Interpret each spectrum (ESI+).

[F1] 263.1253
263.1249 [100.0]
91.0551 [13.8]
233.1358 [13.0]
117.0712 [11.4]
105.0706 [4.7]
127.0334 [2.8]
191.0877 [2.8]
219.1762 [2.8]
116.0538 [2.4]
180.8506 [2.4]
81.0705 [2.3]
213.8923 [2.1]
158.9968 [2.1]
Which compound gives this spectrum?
Tentative composition C13H20NaO4+. Another ion of the same compound would help confirm this. RT 225 s.

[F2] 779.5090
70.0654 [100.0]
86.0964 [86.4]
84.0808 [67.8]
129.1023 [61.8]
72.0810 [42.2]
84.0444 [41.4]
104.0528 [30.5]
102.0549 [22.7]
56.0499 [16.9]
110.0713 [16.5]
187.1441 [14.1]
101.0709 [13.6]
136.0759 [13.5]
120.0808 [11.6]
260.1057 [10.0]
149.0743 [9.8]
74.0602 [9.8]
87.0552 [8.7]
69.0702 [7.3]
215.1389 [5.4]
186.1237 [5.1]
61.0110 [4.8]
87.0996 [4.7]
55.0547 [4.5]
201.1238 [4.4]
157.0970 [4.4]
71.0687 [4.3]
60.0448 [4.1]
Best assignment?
Small ions: 120.0808 C8H10N+, 102.0549 C4H8NO2+, 101.0709 C4H9N2O+, 87.0552 C3H7N2O+, 86.0964 C5H12N+, 84.0808 C5H10N+, 84.0444 C4H6NO+, 74.0602 C3H8NO+, 72.0810 C4H10N+, 70.0654 C4H8N+, 69.0702 C5H9+, 56.0499 C3H6N+. RT 189 s.

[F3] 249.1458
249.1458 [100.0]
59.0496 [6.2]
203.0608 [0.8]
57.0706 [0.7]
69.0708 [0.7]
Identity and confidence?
Ion C13H22NaO3+, likely [M+Na]+ of C13H22O3; structure open. Another ion of the same compound would help confirm this. Estimated probability 0.89. RT 242 s.
Assigned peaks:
  249.1458: C13H22NaO3+ precursor
  69.0708: C5H9+
  59.0496: C3H7O+
  57.0706: C4H9+

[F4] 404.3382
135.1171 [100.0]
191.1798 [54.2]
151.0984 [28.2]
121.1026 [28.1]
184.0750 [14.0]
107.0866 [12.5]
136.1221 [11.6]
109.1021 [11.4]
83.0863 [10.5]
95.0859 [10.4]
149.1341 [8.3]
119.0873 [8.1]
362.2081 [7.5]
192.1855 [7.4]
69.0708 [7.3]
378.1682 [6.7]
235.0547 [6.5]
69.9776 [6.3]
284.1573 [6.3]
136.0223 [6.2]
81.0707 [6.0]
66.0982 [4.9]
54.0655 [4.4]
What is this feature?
Tentative composition C22H46NO5+. Estimated probability 0.73. RT 295 s.
Assigned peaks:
  191.1798: C14H23+
  151.0984: C9H13NO+•
  135.1171: C10H15+
  109.1021: C8H13+
  107.0866: C8H11+
  95.0859: C7H11+
  83.0863: C6H11+
  81.0707: C6H9+
  69.0708: C5H9+

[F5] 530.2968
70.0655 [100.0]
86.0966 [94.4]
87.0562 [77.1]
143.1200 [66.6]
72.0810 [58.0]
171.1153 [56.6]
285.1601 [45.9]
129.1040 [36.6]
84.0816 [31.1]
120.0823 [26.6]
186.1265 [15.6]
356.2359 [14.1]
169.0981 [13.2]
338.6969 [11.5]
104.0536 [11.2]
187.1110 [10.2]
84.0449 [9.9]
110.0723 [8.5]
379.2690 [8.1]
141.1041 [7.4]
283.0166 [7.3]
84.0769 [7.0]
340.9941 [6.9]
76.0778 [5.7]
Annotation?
Small ions: 87.0562 C3H7N2O+, 86.0966 C5H12N+, 84.0816 C5H10N+, 84.0449 C4H6NO+, 72.0810 C4H10N+, 70.0655 C4H8N+. RT 165 s.

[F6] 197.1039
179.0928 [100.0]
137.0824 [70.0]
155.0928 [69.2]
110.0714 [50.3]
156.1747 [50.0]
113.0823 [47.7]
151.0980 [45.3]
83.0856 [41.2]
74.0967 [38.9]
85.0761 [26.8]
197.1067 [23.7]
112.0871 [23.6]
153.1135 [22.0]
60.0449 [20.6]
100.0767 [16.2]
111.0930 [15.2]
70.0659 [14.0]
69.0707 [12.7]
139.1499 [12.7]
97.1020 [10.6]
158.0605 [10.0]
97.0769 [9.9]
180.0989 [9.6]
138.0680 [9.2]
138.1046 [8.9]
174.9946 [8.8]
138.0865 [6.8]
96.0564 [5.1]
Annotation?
Ion C8H13N4O2+, likely [M+H]+ of C8H12N4O2; structure open. Estimated probability 0.85. RT 378 s.
Assigned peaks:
  179.0928: C8H11N4O+
  155.0928: C6H11N4O+
  153.1135: C7H13N4+
  151.0980: C7H11N4+
  137.0824: C6H9N4+
  113.0823: C4H9N4+
  112.0871: C5H10N3+
  110.0714: C5H8N3+
  100.0767: C5H10NO+
  97.0769: C5H9N2+
  96.0564: C4H6N3+
  85.0761: C4H9N2+
  83.0856: C6H11+
  70.0659: C4H8N+
  69.0707: C5H9+
  60.0449: C2H6NO+

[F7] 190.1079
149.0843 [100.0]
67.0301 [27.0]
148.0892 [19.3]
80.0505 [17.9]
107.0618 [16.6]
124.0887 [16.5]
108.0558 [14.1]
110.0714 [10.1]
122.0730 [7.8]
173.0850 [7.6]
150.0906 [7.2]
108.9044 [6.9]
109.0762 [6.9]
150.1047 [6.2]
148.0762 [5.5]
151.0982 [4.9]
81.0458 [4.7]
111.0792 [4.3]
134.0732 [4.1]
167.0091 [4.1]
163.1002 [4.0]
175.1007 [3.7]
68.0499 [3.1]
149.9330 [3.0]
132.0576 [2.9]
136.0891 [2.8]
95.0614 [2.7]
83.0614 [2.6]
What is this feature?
Tentative composition C9H12N5+. A better scan would help confirm this. Much of the strong signal is not assigned to this ion. RT 359 s.

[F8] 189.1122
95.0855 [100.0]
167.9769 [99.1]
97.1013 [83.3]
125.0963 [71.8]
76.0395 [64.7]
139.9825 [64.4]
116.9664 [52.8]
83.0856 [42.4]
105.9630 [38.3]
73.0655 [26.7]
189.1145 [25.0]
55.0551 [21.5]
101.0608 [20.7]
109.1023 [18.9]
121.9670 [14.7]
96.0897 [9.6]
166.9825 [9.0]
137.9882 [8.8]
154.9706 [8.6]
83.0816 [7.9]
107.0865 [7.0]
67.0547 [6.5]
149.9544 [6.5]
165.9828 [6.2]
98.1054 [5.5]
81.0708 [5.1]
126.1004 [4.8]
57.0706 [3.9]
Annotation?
Ion C9H17O4+, likely [M+H]+ of C9H16O4; structure open. Estimated probability 0.79. RT 172 s.
Assigned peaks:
  125.0963: C8H13O+
  109.1023: C8H13+
  107.0865: C8H11+
  101.0608: C5H9O2+
  97.1013: C7H13+
  95.0855: C7H11+
  83.0856: C6H11+
  81.0708: C6H9+
  73.0655: C4H9O+
  67.0547: C5H7+
  55.0551: C4H7+

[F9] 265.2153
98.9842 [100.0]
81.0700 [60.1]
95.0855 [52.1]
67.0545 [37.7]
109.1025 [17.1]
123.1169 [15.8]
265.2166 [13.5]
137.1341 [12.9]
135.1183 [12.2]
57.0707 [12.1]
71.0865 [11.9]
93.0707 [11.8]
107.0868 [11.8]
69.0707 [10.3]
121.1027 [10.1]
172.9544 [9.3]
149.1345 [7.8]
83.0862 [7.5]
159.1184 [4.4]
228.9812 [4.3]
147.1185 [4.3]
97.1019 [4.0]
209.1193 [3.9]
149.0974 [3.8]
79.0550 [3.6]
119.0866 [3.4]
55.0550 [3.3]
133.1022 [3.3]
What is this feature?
Ion formula C17H29O2+; adduct and structure open. Estimated probability 1.00. RT 310 s.
Assigned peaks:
  265.2166: C17H29O2+ precursor
  123.1169: C9H15+
  97.1019: C7H13+
  95.0855: C7H11+
  93.0707: C7H9+
  83.0862: C6H11+
  81.0700: C6H9+
  71.0865: C5H11+
  69.0707: C5H9+
  67.0545: C5H7+
  57.0707: C4H9+

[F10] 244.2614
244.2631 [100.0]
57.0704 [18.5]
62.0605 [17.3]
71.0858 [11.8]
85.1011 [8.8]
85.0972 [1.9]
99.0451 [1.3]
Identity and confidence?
Ion C15H34NO+, likely [M+H]+ of C15H33NO; structure open. A better scan would help confirm this. Estimated probability 0.78. RT 267 s.
Assigned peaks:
  244.2631: C15H34NO+ precursor
  85.1011: C6H13+
  71.0858: C5H11+
  62.0605: C2H8NO+
  57.0704: C4H9+
Candidates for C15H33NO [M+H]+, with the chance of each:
  2-(tridecan-2-ylamino)ethanol, CCCCCCCCCCCC(C)NCCO, p=11%
  other, p=89%

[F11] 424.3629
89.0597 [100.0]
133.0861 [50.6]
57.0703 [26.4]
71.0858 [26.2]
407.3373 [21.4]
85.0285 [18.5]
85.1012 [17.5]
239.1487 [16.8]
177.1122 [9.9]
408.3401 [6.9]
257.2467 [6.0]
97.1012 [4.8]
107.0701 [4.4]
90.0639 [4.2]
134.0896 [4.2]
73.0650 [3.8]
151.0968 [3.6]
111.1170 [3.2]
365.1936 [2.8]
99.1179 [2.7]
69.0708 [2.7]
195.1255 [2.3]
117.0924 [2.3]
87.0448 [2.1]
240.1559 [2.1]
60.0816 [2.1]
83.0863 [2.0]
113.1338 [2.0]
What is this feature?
Tentatively Laureth-5, CCCCCCCCCCCCOCCOCCOCCOCCOCCO or a related isomer (C22H46O6, [M+NH4]+). Estimated probability 0.69. RT 334 s.
Assigned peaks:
  407.3373: C22H47O6+
  239.1487: C10H23O6+
  107.0701: C4H11O3+
  97.1012: C7H13+
  85.1012: C6H13+
  85.0285: C4H5O2+
  71.0858: C5H11+
  57.0703: C4H9+
Candidates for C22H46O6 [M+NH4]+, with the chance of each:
  Laureth-5, CCCCCCCCCCCCOCCOCCOCCOCCOCCO, p=69%
  CCCCCC(C)CCCCCOCCOCCOCCOCCOCCO, p=7%
  CCCCCCCCC(C)CCOCCOCCOCCOCCOCCO, p=6%
  CCCCCCC(C)CCCCOCCOCCOCCOCCOCCO, p=3%
  other, p=15%

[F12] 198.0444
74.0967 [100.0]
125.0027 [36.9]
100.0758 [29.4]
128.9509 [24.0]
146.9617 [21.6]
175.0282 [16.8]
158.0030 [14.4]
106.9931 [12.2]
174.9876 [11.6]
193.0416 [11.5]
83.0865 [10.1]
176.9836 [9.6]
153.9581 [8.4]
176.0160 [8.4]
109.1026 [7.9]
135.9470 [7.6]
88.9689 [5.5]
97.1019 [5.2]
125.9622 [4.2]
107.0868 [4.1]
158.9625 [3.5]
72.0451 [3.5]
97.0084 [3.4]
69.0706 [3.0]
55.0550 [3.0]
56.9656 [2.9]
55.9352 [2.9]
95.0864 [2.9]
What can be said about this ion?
Small ions: 74.0967 C4H12N+. RT 171 s.

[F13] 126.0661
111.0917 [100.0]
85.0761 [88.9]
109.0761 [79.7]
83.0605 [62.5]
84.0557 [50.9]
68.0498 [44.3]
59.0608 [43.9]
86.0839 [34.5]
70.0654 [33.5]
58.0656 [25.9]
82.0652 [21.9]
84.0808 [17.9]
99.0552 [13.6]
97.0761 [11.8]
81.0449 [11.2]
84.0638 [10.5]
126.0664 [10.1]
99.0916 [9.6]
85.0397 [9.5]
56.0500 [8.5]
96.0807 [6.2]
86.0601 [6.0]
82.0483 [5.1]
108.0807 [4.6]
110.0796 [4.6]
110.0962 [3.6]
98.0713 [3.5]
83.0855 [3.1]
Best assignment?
Ion C5H8N3O+, likely [M+H]+ of C5H7N3O; structure open. RT 458 s.

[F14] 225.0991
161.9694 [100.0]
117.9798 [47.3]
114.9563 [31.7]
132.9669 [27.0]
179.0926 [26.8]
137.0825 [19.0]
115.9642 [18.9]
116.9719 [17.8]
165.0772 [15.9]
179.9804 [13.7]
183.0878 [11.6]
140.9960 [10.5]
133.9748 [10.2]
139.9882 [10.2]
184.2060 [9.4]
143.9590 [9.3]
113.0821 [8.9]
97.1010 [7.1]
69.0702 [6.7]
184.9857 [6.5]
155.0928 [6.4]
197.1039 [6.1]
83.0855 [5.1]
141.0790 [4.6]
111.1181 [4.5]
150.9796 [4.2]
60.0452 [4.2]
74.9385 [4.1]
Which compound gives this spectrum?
Tentative composition C9H13N4O3+. This spectrum alone may not be enough to confirm it. Much of the strong signal is not assigned to this ion. RT 358 s.

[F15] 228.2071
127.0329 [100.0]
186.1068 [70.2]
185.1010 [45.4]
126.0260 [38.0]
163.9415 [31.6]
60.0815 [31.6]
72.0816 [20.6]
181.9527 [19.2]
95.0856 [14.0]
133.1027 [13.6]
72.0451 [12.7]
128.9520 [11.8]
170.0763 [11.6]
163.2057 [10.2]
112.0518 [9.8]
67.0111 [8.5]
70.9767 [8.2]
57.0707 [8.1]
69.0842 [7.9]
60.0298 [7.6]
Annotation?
Small ions: 95.0856 C7H11+, 72.0816 C4H10N+, 72.0451 C3H6NO+, 60.0815 C3H10N+, 57.0707 C4H9+. RT 179 s.

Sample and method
Source: Mus musculus
Mass spectrometer: Q-Exactive
Study design: Lung tissue from male LDLR knockout mice on a high-fat diet was extracted for small molecules. Mice were exposed to intermittent hypoxia/hypercapnia (IHH) in a chamber or kept in air on the counter, for 4, 6 or 8 weeks.
Preparation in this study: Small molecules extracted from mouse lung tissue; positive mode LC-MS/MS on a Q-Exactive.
This injection: treatment: intermittent hypoxia/hypercapnia (IHH); latitude and longitude as deposited: 32.84 N, 117.26 W; method: positive mode LC-MS/MS, Q-Exactive; setting: In chamber; time: 4 weeks; material: lung tissue; genotype: LDLR knockout; medium: high-fat diet
Title: Mouse Lung Tissue Extract
Repository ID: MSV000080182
